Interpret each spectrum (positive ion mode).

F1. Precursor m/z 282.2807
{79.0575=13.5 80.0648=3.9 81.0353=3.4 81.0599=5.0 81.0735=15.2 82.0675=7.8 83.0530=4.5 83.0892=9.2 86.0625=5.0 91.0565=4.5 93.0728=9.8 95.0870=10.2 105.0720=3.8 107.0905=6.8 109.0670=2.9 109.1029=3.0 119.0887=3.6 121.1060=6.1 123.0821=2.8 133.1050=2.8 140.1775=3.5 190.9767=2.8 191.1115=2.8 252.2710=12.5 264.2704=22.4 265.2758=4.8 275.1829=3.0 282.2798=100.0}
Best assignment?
Composition C18H36NO+; not identified further. Retention time: 2.9 min.

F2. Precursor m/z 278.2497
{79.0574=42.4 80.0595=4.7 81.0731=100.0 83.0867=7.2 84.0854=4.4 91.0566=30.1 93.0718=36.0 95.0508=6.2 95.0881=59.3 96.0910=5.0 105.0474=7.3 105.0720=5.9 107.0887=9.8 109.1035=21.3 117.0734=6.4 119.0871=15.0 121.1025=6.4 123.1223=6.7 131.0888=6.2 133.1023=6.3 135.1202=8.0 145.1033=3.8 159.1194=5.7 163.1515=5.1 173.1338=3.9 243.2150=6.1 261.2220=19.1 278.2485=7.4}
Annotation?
Composition C18H32NO+; not identified further. Some main peaks are unassigned, so the spectrum may be mixed. Retention time: 2.9 min.

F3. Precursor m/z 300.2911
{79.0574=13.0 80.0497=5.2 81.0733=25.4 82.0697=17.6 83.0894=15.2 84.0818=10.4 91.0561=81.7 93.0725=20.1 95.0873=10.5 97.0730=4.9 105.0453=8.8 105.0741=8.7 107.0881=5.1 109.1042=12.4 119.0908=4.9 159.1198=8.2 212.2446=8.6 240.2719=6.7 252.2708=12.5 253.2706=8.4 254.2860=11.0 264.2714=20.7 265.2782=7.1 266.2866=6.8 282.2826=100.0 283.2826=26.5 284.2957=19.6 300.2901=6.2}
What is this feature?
Tentative composition C18H38NO2+. A better scan would help confirm this. Some main peaks are unassigned, so the spectrum may be mixed. Retention time: 2.9 min.

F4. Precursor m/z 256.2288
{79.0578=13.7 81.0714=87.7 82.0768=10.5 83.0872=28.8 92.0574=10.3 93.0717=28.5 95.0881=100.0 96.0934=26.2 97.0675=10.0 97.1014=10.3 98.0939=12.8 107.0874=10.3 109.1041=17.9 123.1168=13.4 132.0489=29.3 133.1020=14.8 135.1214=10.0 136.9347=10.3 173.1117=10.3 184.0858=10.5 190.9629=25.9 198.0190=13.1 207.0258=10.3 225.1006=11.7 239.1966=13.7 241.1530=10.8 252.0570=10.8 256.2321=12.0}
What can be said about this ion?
Fragments with one fitting formula: 123.1168 C9H15+, 97.1014 C7H13+. Retention time: 2.9 min.

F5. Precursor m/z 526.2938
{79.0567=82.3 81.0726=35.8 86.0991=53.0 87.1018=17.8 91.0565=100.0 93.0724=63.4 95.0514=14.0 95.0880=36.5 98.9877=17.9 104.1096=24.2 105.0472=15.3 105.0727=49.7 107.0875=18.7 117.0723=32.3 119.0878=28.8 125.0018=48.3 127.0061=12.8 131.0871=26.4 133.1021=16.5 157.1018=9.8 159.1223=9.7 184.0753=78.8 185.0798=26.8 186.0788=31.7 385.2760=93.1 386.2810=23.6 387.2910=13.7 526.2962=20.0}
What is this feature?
Composition C27H45NO7P+; not identified further. A better scan would help confirm this. Some main peaks are unassigned, so the spectrum may be mixed. Retention time: 3.0 min.

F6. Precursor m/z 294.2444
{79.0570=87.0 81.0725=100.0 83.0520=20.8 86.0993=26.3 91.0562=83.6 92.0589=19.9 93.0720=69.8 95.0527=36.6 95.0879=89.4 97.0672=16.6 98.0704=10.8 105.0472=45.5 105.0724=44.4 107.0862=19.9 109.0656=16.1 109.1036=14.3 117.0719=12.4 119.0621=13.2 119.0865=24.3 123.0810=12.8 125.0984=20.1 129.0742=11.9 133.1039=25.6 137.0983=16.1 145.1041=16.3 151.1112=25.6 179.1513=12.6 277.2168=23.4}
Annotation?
Tentative composition C18H32NO2+. Some main peaks are unassigned, so the spectrum may be mixed. Retention time: 3.0 min.

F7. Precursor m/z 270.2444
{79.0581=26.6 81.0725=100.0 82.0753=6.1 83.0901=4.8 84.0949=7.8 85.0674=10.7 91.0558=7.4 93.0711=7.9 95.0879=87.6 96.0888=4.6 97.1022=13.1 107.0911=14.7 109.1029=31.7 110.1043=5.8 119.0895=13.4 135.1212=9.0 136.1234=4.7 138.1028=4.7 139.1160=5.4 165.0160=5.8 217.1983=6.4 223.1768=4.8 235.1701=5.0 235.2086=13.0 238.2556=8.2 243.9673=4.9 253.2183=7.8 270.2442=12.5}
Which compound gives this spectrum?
Tentative composition C16H32NO2+. A better scan would help confirm this. Some main peaks are unassigned, so the spectrum may be mixed. Retention time: 3.0 min.

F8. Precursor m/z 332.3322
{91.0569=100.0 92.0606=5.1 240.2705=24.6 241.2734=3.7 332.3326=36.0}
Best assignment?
Tentative composition C23H42N+. A better scan would help confirm this. Some main peaks are unassigned, so the spectrum may be mixed. Retention time: 3.1 min.

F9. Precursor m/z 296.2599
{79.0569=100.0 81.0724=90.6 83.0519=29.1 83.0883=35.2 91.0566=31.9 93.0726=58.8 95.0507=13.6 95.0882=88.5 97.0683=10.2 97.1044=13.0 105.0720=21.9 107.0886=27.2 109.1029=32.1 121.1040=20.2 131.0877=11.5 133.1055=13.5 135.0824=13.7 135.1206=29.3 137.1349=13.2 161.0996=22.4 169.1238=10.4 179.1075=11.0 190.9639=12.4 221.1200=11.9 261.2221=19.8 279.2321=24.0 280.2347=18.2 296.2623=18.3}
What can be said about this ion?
Tentative composition C18H34NO2+. This ion alone may not settle the call. Some main peaks are unassigned, so the spectrum may be mixed. Retention time: 3.2 min.

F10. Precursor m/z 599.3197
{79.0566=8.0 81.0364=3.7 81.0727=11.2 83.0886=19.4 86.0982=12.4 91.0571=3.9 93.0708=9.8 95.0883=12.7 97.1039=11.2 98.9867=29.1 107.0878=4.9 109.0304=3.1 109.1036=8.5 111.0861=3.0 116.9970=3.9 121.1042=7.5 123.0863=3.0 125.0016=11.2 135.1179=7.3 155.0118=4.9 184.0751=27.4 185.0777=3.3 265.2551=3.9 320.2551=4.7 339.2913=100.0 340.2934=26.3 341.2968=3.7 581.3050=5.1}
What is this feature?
Fragments with one fitting formula: 135.1179 C10H15+, 93.0708 C7H9+. Retention time: 3.2 min.

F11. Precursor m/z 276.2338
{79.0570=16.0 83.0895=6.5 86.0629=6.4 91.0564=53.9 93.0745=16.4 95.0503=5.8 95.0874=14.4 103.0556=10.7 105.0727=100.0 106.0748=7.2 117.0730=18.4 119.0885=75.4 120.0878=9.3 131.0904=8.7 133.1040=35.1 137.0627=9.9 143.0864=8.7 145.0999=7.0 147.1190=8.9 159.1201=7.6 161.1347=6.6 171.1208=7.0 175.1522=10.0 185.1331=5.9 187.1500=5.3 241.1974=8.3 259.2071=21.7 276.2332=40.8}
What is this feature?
Neutral losses: NH3 to 259.2071. Fragments with one fitting formula: 103.0556 C8H7+, 95.0503 C6H7O+. Retention time: 3.2 min.

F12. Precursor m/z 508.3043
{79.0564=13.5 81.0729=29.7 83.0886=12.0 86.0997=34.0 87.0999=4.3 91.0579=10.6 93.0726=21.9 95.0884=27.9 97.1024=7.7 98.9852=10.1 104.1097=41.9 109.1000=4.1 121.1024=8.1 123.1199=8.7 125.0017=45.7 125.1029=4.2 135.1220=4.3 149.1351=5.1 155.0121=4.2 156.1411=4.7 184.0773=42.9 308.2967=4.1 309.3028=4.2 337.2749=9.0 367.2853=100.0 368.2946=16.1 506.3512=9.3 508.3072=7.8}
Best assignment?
Neutral losses: C2H8NO4P to 367.2853. Fragments with one fitting formula: 121.1024 C9H13+, 97.1024 C7H13+. Retention time: 3.2 min.

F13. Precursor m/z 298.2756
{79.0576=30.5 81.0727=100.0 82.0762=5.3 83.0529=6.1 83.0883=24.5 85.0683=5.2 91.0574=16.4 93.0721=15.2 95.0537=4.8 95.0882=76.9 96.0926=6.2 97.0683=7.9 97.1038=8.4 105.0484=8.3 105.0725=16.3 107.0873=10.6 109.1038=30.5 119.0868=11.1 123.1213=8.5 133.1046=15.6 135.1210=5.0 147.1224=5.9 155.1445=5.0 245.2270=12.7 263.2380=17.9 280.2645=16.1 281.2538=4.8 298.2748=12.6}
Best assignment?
Tentative composition C18H36NO2+. This ion alone may not settle the call. Some main peaks are unassigned, so the spectrum may be mixed. Retention time: 3.3 min.

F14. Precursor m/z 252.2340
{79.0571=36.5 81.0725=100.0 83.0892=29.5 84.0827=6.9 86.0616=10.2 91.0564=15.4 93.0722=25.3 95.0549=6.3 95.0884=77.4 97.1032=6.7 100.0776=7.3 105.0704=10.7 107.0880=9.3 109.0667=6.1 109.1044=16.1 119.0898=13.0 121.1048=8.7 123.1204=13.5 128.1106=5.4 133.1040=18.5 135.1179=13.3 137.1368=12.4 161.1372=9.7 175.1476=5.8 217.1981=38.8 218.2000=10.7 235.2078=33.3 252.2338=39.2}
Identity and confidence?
Tentative composition C16H30NO+. Some main peaks are unassigned, so the spectrum may be mixed. Retention time: 3.3 min.

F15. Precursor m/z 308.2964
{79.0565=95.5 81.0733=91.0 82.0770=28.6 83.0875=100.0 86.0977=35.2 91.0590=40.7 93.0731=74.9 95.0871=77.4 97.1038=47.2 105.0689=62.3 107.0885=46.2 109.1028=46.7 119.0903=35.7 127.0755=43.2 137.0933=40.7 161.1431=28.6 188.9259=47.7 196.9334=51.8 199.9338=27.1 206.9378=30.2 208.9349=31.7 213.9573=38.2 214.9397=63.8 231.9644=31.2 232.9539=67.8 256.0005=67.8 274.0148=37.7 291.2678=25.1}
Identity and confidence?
Tentative composition C20H38NO+. This spectrum alone may not be enough to confirm it. Some main peaks are unassigned, so the spectrum may be mixed. Retention time: 3.3 min.

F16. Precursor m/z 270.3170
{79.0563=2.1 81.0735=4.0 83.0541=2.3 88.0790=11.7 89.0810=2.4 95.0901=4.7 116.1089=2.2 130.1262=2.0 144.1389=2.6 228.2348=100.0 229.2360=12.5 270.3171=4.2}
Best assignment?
Tentative composition C18H40N+. Some main peaks are unassigned, so the spectrum may be mixed. Retention time: 3.4 min.

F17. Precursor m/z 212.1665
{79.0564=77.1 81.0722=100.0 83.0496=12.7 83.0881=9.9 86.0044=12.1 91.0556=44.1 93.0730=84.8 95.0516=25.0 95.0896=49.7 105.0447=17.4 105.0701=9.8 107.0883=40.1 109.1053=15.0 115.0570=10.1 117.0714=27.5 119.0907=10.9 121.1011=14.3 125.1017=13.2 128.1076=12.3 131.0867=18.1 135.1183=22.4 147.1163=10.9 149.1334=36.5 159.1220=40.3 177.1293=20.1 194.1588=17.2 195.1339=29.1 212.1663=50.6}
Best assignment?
Neutral losses: H2O + NH3 to 177.1293. Fragments with one fitting formula: 149.1334 C11H17+, 135.1183 C10H15+. Retention time: 3.4 min.

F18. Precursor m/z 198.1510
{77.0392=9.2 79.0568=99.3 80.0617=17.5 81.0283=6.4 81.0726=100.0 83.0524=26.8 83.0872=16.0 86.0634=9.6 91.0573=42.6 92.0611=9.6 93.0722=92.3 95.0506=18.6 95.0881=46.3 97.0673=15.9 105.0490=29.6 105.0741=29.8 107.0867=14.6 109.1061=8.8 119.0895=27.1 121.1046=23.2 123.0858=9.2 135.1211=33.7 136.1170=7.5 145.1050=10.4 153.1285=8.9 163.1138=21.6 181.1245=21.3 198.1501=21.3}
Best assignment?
Neutral losses: NH3 to 181.1245, H2O + NH3 to 163.1138. Fragments with one fitting formula: 153.1285 C10H17O+, 107.0867 C8H11+, 95.0506 C6H7O+. Retention time: 3.4 min.

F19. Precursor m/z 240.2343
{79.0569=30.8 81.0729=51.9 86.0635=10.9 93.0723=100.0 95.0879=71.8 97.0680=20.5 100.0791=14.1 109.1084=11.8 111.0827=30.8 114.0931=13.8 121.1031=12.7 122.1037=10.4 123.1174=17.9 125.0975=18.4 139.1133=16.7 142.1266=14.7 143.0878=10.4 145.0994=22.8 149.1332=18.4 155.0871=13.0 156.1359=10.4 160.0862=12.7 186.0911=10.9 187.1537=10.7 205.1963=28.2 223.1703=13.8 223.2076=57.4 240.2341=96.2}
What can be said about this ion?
Neutral losses: NH3 to 223.2076. Fragments with one fitting formula: 139.1133 C9H15O+, 125.0975 C8H13O+, 123.1174 C9H15+. Retention time: 3.4 min.

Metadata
Acquired on: maXis
Preparation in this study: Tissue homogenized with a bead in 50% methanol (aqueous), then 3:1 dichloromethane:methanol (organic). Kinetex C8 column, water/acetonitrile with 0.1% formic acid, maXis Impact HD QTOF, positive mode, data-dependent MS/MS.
Sample: run type: pooled QC
Data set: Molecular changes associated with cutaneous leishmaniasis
Keywords: Leishmania major, cutaneous leishmaniasis, footpads, cell culture, parasite
